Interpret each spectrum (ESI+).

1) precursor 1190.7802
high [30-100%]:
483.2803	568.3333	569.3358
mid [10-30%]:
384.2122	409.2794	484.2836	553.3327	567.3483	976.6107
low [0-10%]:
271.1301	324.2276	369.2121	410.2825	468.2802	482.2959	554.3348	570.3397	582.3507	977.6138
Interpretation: Tentative composition C59H104N11O14+. Some main peaks are unassigned, so the spectrum may be mixed. It comes off at 6.5 min.

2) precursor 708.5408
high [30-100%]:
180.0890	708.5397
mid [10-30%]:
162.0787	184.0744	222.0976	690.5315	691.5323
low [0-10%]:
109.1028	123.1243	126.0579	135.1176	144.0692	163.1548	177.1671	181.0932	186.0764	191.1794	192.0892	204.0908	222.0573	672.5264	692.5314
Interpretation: Tentatively Bacteriohopanetetrol carbapseudopentose ether, CC(CCC(O)C(O)C(O)COC1C(N)C(O)C(O)C1(O)CO)C1CCC2(C)C1CCC1(C)C2CCC2C3(C)CCCC(C)(C)C3CCC21C (C41H73NO8, [M+H]+). Likely class: Prenol lipids. Confidence 0.57. It comes off at 7.5 min.
Structure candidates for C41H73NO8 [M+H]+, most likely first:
Bacteriohopanetetrol carbapseudopentose ether, CC(CCC(O)C(O)C(O)COC1C(N)C(O)C(O)C1(O)CO)C1CCC2(C)C1CCC1(C)C2CCC2C3(C)CCCC(C)(C)C3CCC21C (57%)
Bacteriohopanetetrol glucosamine, CC(CCC(O)C(O)C(O)COC1OC(CO)C(O)C(O)C1N)C1CCC2(C)C1CCC1(C)C2CCC2C3(C)CCCC(C)(C)C3CCC21C (5%)
not listed (38%)

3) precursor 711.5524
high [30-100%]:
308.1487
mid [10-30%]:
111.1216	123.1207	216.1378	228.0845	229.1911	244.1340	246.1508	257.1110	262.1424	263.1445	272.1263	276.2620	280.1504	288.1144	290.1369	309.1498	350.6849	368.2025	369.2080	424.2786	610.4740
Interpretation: Tentative composition C41H76NO8+. What was isolated is the M+1 isotope of that ion. Confidence 0.53. It comes off at 8.8 min.

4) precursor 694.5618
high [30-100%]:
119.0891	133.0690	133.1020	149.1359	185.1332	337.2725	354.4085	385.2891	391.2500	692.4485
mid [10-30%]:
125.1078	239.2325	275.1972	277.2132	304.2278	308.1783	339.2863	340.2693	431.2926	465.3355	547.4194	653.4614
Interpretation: Small ions: 133.1020 C10H13+, 125.1078 C7H13N2+. It comes off at 8.9 min.

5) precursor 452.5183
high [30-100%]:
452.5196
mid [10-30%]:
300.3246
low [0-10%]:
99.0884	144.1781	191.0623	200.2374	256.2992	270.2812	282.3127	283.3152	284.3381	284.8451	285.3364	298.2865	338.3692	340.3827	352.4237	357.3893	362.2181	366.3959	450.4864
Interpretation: Tentative composition C31H66N+. This scan alone may not settle the call. It comes off at 11.4 min.

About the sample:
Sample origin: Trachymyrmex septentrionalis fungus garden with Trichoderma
Acquired on: impact
Material: fungus garden
Extract: dichloromethane-methanol 2:1
Treatment: Trichoderma sp. JKS1884
Title: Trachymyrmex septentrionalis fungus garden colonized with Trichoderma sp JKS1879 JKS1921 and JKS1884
Keywords: Fungus garden, Trichoderma
Accession: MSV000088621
